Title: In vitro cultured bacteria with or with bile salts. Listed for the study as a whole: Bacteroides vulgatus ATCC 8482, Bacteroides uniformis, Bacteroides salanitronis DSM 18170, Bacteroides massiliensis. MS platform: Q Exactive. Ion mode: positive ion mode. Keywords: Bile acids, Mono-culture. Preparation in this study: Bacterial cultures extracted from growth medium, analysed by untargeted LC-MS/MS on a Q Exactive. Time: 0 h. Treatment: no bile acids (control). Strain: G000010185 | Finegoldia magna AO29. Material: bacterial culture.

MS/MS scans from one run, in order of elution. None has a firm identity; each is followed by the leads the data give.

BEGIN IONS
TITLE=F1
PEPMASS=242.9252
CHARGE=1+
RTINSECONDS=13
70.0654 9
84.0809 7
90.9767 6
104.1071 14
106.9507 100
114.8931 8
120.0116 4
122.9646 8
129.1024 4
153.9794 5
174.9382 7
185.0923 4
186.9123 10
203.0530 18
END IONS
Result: Reads as inorganic or metal-containing ion. This scan alone may not settle the call.

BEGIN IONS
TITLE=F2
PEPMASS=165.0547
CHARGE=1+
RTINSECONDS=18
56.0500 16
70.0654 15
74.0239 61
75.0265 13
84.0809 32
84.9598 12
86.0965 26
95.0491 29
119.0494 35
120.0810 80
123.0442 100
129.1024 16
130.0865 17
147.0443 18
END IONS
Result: Mass differences fit H2O to 147.0443, C2H2O to 123.0442, CH2O2 to 119.0494. Fragments with one fitting formula: 130.0865 C6H12NO2+, 123.0442 C7H7O2+, 95.0491 C6H7O+, 86.0965 C5H12N+, 56.0500 C3H6N+. Commonly read as 86.0965 (leucine or isoleucine immonium), though other structures fit.

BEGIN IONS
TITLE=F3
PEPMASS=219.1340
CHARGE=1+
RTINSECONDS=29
60.0448 81 C2H6NO+
72.0810 22 C4H10N+
74.0603 6 C3H8NO+
86.0965 100 C5H12N+
87.0553 8 C3H7N2O+
87.0999 5
128.1072 9 C7H14NO+ loss of C2H5NO3
132.1022 80 C6H14NO2+ loss of C3H5NO2
133.1055 6
150.0585 4
173.1287 74 C8H17N2O2+ loss of CH2O2
174.1320 7
201.1237 7 C9H17N2O3+ loss of H2O
219.1339 15 C9H19N2O4+ precursor
END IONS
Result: Ion C9H19N2O4+, likely [M+H]+ of C9H18N2O4; structure open. Likely class: Carboxylic acids and derivatives.
Ranked candidates for C9H18N2O4 [M+H]+: 30% Serylleucine, CC(C)CC(NC(=O)C(N)CO)C(=O)O | 13% Ser-Ile, CCC(C)C(NC(=O)C(N)CO)C(=O)O | 57% not listed

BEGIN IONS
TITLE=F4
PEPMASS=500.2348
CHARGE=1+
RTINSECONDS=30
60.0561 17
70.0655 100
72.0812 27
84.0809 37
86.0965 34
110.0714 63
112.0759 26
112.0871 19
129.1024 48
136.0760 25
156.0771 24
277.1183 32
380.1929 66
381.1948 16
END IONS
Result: Fragments with one fitting formula: 156.0771 C6H10N3O2+, 136.0760 C8H10NO+, 129.1024 C6H13N2O+, 112.0871 C5H10N3+, 112.0759 C6H10NO+, 110.0714 C5H8N3+, 86.0965 C5H12N+, 84.0809 C5H10N+, 72.0812 C4H10N+, 70.0655 C4H8N+. Commonly read as 136.0760 (tyrosine immonium), 110.0714 (histidine immonium), 86.0965 (leucine or isoleucine immonium), though other structures fit. Candidate ion formulas, none certain: C21H34N5O9+ (96% of fragment height).

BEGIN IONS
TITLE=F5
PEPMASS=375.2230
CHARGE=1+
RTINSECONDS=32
70.0654 26 C4H8N+
72.0810 24 C4H10N+
84.0809 51 C5H10N+
86.0965 96 C5H12N+
110.0715 18 C5H8N3+
129.1025 100 C6H13N2O+
134.0452 10 C4H8NO4+
143.1182 26 C7H15N2O+
198.1243 12 C9H16N3O2+
201.1239 39 C9H17N2O3+
226.1186 20 C10H16N3O3+
244.1292 13 C10H18N3O4+
357.2131 10 C16H29N4O5+ loss of H2O
375.2211 13 C16H31N4O6+ precursor
END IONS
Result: Tentatively Leu-Lys-Asp, CC(C)CC(N)C(=O)NC(CCCCN)C(=O)NC(CC(=O)O)C(=O)O or a related isomer (C16H30N4O6, [M+H]+). Likely class: Polypeptides.

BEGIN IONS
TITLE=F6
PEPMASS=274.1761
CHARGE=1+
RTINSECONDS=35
69.0450 6 C3H5N2+
70.0654 6 C4H8N+
84.0809 10 C5H10N+
86.0965 100 C5H12N+
99.0553 11 C4H7N2O+
117.0660 13 C4H9N2O2+
129.1025 7 C6H13N2O+
132.1022 23 C6H14NO2+
136.0760 6 C8H10NO+
145.0610 12 C5H9N2O3+
157.1336 43 C8H17N2O+
161.0921 10 C6H13N2O3+
185.1288 20 C9H17N2O2+ loss of C3H7NO2
259.1441 8
END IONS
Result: Ion C12H24N3O4+, likely [M+H]+ of C12H23N3O4; structure open. Likely class: Polypeptides.
Ranked candidates for C12H23N3O4 [M+H]+: 13% Ile-Ala-Ala, CCC(C)C(N)C(=O)NC(C)C(=O)NC(C)C(=O)O | 7% Leu-Ala-Ala, CC(C)CC(N)C(=O)NC(C)C(=O)NC(C)C(=O)O | 5% Ala-Ile-Ala, CCC(C)C(NC(=O)C(C)N)C(=O)NC(C)C(=O)O | 3% Ala-Leu-Ala, CC(C)CC(NC(=O)C(C)N)C(=O)NC(C)C(=O)O | 72% not listed

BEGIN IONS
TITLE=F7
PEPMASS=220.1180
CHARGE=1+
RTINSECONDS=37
60.0448 72 C2H6NO+
70.0654 13 C4H8N+
72.0811 13 C4H10N+
86.0965 68 C5H12N+
90.0550 100 C3H8NO2+
104.0528 10
116.0344 17 C4H6NO3+
124.0759 11 C7H10NO+ loss of C2H8O4
132.1022 61 C6H14NO2+ loss of C3H4O3
173.1286 31
175.0867 33
184.0971 19 C9H14NO3+ loss of 2 H2O
202.1077 30 C9H16NO4+ loss of H2O
220.1179 32 C9H18NO5+ precursor
END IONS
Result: Likely pantothenic acid, CC(C)(CO)C(O)C(=O)NCCC(=O)O (C9H17NO5, [M+H]+).
Ranked candidates for C9H17NO5 [M+H]+: 81% pantothenic acid, CC(C)(CO)C(O)C(=O)NCCC(=O)O | 19% not listed

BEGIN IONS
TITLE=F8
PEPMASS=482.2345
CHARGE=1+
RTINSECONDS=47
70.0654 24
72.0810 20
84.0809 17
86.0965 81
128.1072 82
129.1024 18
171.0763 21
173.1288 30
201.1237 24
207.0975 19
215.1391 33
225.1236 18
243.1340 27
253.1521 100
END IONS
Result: Candidate ion formulas, none certain: C19H36N3O11+ (100% of fragment height). If C19H36N3O11+: fragments: 243.1340 C11H19N2O4+, 225.1236 C11H17N2O3+, 215.1391 C10H19N2O3+, 207.0975 C7H15N2O5+, 201.1237 C9H17N2O3+, 173.1288 C8H17N2O2+, 171.0763 C7H11N2O3+, 129.1024 C6H13N2O+, 128.1072 C7H14NO+, 86.0965 C5H12N+, 84.0809 C5H10N+, 72.0810 C4H10N+, 70.0654 C4H8N+.

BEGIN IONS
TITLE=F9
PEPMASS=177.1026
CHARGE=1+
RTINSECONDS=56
55.9349 6
70.0655 14 C4H8N+
84.0809 7 C5H10N+ loss of C5H3NO
86.0966 5
88.0216 6
88.9685 5
90.9477 4
120.0810 100 C8H10N+ loss of C2H3NO
121.0844 11
128.9510 23
131.9746 9
135.9458 9
146.9615 9
172.9524 8
END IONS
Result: Ion formula probably C10H13N2O+. May be an in-source fragment.

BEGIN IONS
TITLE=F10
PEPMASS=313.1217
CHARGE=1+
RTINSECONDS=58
56.0500 48 C3H6N+
61.0111 12 C2H5S+
70.0654 71 C4H8N+
72.0811 51 C4H10N+
84.0809 21 C5H10N+
86.0965 38 C5H12N+
104.0529 84 C4H10NS+
110.0714 14
116.0708 63 C5H10NO2+
129.1024 14 C6H13N2O+
136.0760 100 C8H10NO+
171.1493 35
182.0816 15 C9H12NO3+
199.1444 12 C10H19N2O2+
END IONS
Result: Ion C14H21N2O4S+, likely [M+H]+ of C14H20N2O4S; structure open. Likely class: Carboxylic acids and derivatives.
Ranked candidates for C14H20N2O4S [M+H]+: 49% Methionyl-tyrosine, CSCCC(N)C(=O)NC(Cc1ccc(O)cc1)C(=O)O | 4% Tyr-Met, CSCCC(NC(=O)C(N)Cc1ccc(O)cc1)C(=O)O | 47% not listed

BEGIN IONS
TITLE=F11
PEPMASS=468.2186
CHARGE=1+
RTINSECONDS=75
70.0654 54 C4H8N+
72.0810 55 C4H10N+
84.0808 41 C5H10N+
86.0965 100 C5H12N+
102.0550 38 C4H8NO2+
110.0715 55 C5H8N3+
129.1024 57 C6H13N2O+
132.1022 42 C6H14NO2+
147.0767 45 C5H11N2O3+
171.0765 50 C7H11N2O3+
175.0716 71 C6H11N2O4+
199.0720 46 C8H11N2O4+
217.0824 28 C8H13N2O5+
219.1337 35 C9H19N2O4+
END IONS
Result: Ion C18H34N3O11+, likely [M+H]+ of C18H33N3O11; structure open.

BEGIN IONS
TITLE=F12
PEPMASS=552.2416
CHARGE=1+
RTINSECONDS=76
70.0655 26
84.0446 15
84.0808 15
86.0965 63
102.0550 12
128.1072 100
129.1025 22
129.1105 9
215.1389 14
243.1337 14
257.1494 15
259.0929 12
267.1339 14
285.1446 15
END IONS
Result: Fragments with one fitting formula: 129.1025 C6H13N2O+, 128.1072 C7H14NO+, 102.0550 C4H8NO2+, 86.0965 C5H12N+, 84.0808 C5H10N+, 84.0446 C4H6NO+, 70.0655 C4H8N+. Commonly read as 86.0965 (leucine or isoleucine immonium), 84.0808 (lysine or pipecolate immonium), 70.0655 (proline immonium), though other structures fit. Candidate ion formulas, none certain: C22H38N3O13+ (86% of fragment height).

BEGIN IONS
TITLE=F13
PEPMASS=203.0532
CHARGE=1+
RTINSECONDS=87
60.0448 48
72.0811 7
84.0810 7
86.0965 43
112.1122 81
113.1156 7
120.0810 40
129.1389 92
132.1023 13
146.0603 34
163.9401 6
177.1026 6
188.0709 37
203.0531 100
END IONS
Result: Fragments with one fitting formula: 60.0448 C2H6NO+.

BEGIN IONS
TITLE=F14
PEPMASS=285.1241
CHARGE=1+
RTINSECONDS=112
70.0654 100 C4H8N+
72.0811 24 C4H10N+
84.0809 23 C5H10N+
86.0965 48 C5H12N+
110.0715 7
116.0707 32 C5H10NO2+
120.0809 6 C8H10N+
127.0869 6 C6H11N2O+
129.1023 20 C6H13N2O+
130.0654 14 C9H8N+
143.1181 20 C7H15N2O+
155.0815 12 C7H11N2O2+
172.0404 10 C5H11NNaO2S+
285.1241 54 C11H22N2NaO3S+ precursor
END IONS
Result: Ion formula probably C11H22N2NaO3S+. Likely class: Carboxylic acids and derivatives.

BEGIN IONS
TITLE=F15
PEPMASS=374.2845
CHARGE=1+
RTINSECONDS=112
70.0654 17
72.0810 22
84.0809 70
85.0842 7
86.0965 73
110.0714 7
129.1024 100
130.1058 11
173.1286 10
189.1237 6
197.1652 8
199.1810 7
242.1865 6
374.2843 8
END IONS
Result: Tentatively Leu-Lys-Leu, CC(C)CC(N)C(=O)NC(CCCCN)C(=O)NC(CC(C)C)C(=O)O or a related isomer (C18H36N4O4, [M+H]+). Likely class: Polypeptides. What was isolated is the M+1 isotope of that ion.

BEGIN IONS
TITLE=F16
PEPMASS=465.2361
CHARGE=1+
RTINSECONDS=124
70.0654 100 C4H8N+
72.0810 41 C4H10N+
84.0445 17 C4H6NO+
84.0809 50 C5H10N+
86.0601 20 C4H8NO+
86.0965 72 C5H12N+
102.0550 10 C4H8NO2+
110.0714 26 C5H8N3+
120.0809 37 C8H10N+
129.1024 57 C6H13N2O+
136.0760 22 C8H10NO+
171.1129 15 C8H15N2O2+
181.0972 15 C9H13N2O2+
199.1084 10 C9H15N2O3+
END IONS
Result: Ion formula probably C22H33N4O7+. The call may need more than this one scan.

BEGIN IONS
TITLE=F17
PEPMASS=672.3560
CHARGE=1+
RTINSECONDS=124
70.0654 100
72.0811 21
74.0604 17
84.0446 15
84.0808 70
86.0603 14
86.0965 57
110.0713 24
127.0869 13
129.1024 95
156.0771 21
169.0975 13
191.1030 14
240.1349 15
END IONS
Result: Fragments with one fitting formula: 169.0975 C8H13N2O2+, 156.0771 C6H10N3O2+, 129.1024 C6H13N2O+, 127.0869 C6H11N2O+, 110.0713 C5H8N3+, 86.0965 C5H12N+, 86.0603 C4H8NO+, 84.0808 C5H10N+, 84.0446 C4H6NO+, 74.0604 C3H8NO+, 72.0811 C4H10N+, 70.0654 C4H8N+. Commonly read as 110.0713 (histidine immonium), 86.0965 (leucine or isoleucine immonium), 84.0808 (lysine or pipecolate immonium), though other structures fit.

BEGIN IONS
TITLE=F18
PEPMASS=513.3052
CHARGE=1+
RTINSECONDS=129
70.0654 100 C4H8N+
72.0811 46 C4H10N+
84.0445 11 C4H6NO+
84.0809 36 C5H10N+
86.0965 60 C5H12N+
110.0713 13 C5H8N3+
129.1024 35 C6H13N2O+
136.0761 23 C8H10NO+
141.1025 12 C7H13N2O+
143.1182 12 C7H15N2O+
155.0816 44 C7H11N2O2+
169.0971 11 C8H13N2O2+
268.1655 11 C13H22N3O3+
343.1976 34 C15H27N4O5+
END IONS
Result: Ion C23H41N6O7+, likely [M+H]+ of C23H40N6O7; structure open. This scan alone may not settle the call.

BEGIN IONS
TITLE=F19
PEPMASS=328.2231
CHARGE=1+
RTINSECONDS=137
70.0654 100 C4H8N+
72.0810 15 C4H10N+
84.0808 8 C5H10N+
86.0965 42 C5H12N+
120.0809 5 C8H10N+
129.1024 6 C6H13N2O+
132.1021 14 C6H14NO2+
169.1336 45 C9H17N2O+
170.1369 5
183.1494 17 C10H19N2O+
197.1288 19 C10H17N2O2+
211.1442 7 C11H19N2O2+
231.1702 6 C11H23N2O3+ loss of C5H7NO
328.2229 7 C16H30N3O4+ precursor
END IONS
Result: Tentatively CCC(C)C(NC(=O)C1CCCN1C(=O)C(N)C(C)C)C(=O)O or a related isomer (C16H29N3O4, [M+H]+).
Ranked candidates for C16H29N3O4 [M+H]+: 28% Ile-Pro-Val, CCC(C)C(N)C(=O)N1CCCC1C(=O)NC(C(=O)O)C(C)C | 10% Leu-Pro-Val, CC(C)CC(N)C(=O)N1CCCC1C(=O)NC(C(=O)O)C(C)C | 3% CCC(C)C(NC(=O)C1CCCN1C(=O)C(N)C(C)C)C(=O)O | 59% not listed

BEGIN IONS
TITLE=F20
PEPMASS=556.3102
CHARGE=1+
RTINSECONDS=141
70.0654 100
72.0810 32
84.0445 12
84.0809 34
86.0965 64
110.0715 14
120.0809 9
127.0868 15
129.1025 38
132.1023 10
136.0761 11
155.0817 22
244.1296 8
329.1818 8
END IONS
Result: Fragments with one fitting formula: 155.0817 C7H11N2O2+, 136.0761 C8H10NO+, 132.1023 C6H14NO2+, 129.1025 C6H13N2O+, 127.0868 C6H11N2O+, 120.0809 C8H10N+, 110.0715 C5H8N3+, 86.0965 C5H12N+, 84.0809 C5H10N+, 84.0445 C4H6NO+, 72.0810 C4H10N+, 70.0654 C4H8N+. Commonly read as 86.0965 (leucine or isoleucine immonium), 84.0809 (lysine or pipecolate immonium), 70.0654 (proline immonium), though other structures fit.

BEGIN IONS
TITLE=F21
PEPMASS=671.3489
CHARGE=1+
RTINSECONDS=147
70.0654 100 C4H8N+
72.0810 42 C4H10N+
84.0809 21 C5H10N+
86.0601 20 C4H8NO+
86.0965 81 C5H12N+
110.0714 34 C5H8N3+
129.1024 39 C6H13N2O+
136.0759 17 C8H10NO+
166.0612 14 C7H8N3O2+
197.1655 12 C11H21N2O+
207.1129 12 C11H15N2O2+
227.1136 20
235.1189 24 C11H15N4O2+
324.1667 14
END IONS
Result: Tentatively Tyr-Ala-Leu-Pro-His-Ala, CC(C)CC(NC(=O)C(C)NC(=O)C(N)Cc1ccc(O)cc1)C(=O)N1CCCC1C(=O)NC(Cc1cnc[nH]1)C(=O)NC(C)C(=O)O or a related isomer (C32H46N8O8, [M+H]+). Likely class: Polypeptides.
Ranked candidates for C32H46N8O8 [M+H]+: 24% Tyr-Ala-Leu-Pro-His-Ala, CC(C)CC(NC(=O)C(C)NC(=O)C(N)Cc1ccc(O)cc1)C(=O)N1CCCC1C(=O)NC(Cc1cnc[nH]1)C(=O)NC(C)C(=O)O | 76% not listed

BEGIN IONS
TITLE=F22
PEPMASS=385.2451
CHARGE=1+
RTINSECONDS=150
70.0654 100 C4H8N+
72.0810 42 C4H10N+
84.0809 16 C5H10N+
86.0965 54 C5H12N+
110.0714 10 C5H8N3+
116.0708 9 C5H10NO2+
120.0809 15 C8H10N+
129.1024 21 C6H13N2O+
143.1181 8 C7H15N2O+
155.0817 17 C7H11N2O2+
169.1335 12 C9H17N2O+
197.1289 8 C10H17N2O2+
286.1760 36 C13H24N3O4+ loss of C5H9NO
385.2445 12 C18H33N4O5+ precursor
END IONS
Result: Ion C18H33N4O5+, likely [M+H]+ of C18H32N4O5; structure open. Likely class: Polypeptides.

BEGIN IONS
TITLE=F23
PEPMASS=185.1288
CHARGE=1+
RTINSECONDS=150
70.0654 6 C4H8N+
72.0810 6 C4H10N+
84.9599 15
85.0285 15 C4H5O2+
86.0965 100 C5H12N+ loss of C4H5NO2
87.0998 6
114.0551 6 C5H8NO2+ loss of C4H9N
114.9564 5
116.9722 5
117.9798 7
126.0552 7 C6H8NO2+ loss of C3H9N
128.9510 5
140.1074 9 C8H14NO+ loss of CH3NO
157.1335 14 C8H17N2O+ loss of CO
END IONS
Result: Ion formula probably C9H17N2O2+.

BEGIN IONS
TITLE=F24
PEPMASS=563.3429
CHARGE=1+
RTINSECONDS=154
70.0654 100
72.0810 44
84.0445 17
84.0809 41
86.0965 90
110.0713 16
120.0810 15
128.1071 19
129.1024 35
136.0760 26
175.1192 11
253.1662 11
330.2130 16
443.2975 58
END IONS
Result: Fragments with one fitting formula: 136.0760 C8H10NO+, 129.1024 C6H13N2O+, 128.1071 C7H14NO+, 120.0810 C8H10N+, 110.0713 C5H8N3+, 86.0965 C5H12N+, 84.0809 C5H10N+, 84.0445 C4H6NO+, 72.0810 C4H10N+, 70.0654 C4H8N+. Commonly read as 136.0760 (tyrosine immonium), 120.0810 (phenylalanine immonium), 110.0713 (histidine immonium), though other structures fit.

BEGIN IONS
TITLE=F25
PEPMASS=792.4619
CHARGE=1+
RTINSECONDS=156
68.0499 6 C4H6N+
70.0654 100 C4H8N+
72.0811 12 C4H10N+
84.0809 15 C5H10N+
86.0601 19 C4H8NO+
86.0965 26 C5H12N+
120.0810 11 C8H10N+
124.0871 25 C6H10N3+
127.0871 8 C6H11N2O+
129.1025 15 C6H13N2O+
136.0763 7 C8H10NO+
155.0816 6 C7H11N2O2+
171.0767 8 C7H11N2O3+
183.1496 6 C10H19N2O+
END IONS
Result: Ion C37H62N9O10+, likely [M+NH4]+ of C37H58N8O10; structure open.

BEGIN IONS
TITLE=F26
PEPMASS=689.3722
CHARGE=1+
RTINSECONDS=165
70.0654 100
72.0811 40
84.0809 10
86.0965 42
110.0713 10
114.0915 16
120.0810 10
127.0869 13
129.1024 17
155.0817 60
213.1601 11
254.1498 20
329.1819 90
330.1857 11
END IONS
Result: Fragments with one fitting formula: 155.0817 C7H11N2O2+, 129.1024 C6H13N2O+, 127.0869 C6H11N2O+, 120.0810 C8H10N+, 114.0915 C6H12NO+, 110.0713 C5H8N3+, 86.0965 C5H12N+, 84.0809 C5H10N+, 72.0811 C4H10N+, 70.0654 C4H8N+. Commonly read as 86.0965 (leucine or isoleucine immonium), 70.0654 (proline immonium), though other structures fit. Candidate ion formulas, none certain: C30H53N6O12+ (97% of fragment height).

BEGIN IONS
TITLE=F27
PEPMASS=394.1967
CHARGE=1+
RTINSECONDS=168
70.0654 18 C4H8N+
72.0810 17 C4H10N+
86.0965 99 C5H12N+
120.0810 96 C8H10N+
129.1024 12 C6H13N2O+
132.1021 10 C6H14NO2+
156.1019 13 C8H14NO2+
166.0863 19 C9H12NO2+
175.0868 10 C10H11N2O+
201.1238 100 C9H17N2O3+
217.0972 10 C12H13N2O2+
229.1184 10 C10H17N2O4+
235.1078 47 C12H15N2O3+
236.1114 10
END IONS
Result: Ion C19H28N3O6+, likely [M+H]+ of C19H27N3O6; structure open. Likely class: Polypeptides.
Ranked candidates for C19H27N3O6 [M+H]+: 17% Asp-Phe-Ile, CCC(C)C(NC(=O)C(Cc1ccccc1)NC(=O)C(N)CC(=O)O)C(=O)O | 4% Asp-Ile-Phe, CCC(C)C(NC(=O)C(N)CC(=O)O)C(=O)NC(Cc1ccccc1)C(=O)O | 79% not listed

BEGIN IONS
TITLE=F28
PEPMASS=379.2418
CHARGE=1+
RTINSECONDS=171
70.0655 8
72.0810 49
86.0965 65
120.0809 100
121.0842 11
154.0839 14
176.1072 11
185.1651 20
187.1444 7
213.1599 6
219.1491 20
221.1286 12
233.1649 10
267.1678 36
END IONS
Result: Tentatively Val-Ile-Phe, CCC(C)C(NC(=O)C(N)C(C)C)C(=O)NC(Cc1ccccc1)C(=O)O or a related isomer (C20H31N3O4, [M+H]+). Likely class: Polypeptides. What was isolated is the M+1 isotope of that ion.

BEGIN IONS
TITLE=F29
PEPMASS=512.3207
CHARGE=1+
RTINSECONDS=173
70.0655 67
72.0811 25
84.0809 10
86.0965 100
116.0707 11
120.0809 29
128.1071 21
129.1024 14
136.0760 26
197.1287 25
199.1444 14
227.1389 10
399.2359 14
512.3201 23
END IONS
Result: Fragments with one fitting formula: 136.0760 C8H10NO+, 129.1024 C6H13N2O+, 128.1071 C7H14NO+, 120.0809 C8H10N+, 116.0707 C5H10NO2+, 86.0965 C5H12N+, 84.0809 C5H10N+, 72.0811 C4H10N+, 70.0655 C4H8N+. Commonly read as 136.0760 (tyrosine immonium), 120.0809 (phenylalanine immonium), 86.0965 (leucine or isoleucine immonium), though other structures fit.
